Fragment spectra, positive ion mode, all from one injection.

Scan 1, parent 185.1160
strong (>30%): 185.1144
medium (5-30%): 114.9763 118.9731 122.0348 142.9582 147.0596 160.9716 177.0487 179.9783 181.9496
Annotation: No confident match or formula. Observed at 55 s.

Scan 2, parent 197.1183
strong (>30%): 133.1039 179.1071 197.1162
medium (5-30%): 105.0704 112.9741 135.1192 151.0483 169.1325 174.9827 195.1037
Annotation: Low-mass fragments fit 105.0704 C8H9+. Observed at 85 s.

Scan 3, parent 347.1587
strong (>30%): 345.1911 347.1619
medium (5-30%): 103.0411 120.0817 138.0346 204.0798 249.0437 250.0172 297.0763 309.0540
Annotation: Low-mass fragments fit 120.0817 C8H10N+. Often a marker: 120.0817 (phenylalanine immonium); isomers are possible. Observed at 130 s.

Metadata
Organism: Homo sapiens
Instrument: maXis
Preparation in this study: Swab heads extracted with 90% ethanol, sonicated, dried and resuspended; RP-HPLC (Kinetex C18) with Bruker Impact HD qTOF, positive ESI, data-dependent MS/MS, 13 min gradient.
Sample metadata: extract: 90% ethanol; method: RP C18 LC-MS/MS positive, maXis qTOF; material: feces (swab extract)
Project: AMG 500 antibiotics 09222016
Repository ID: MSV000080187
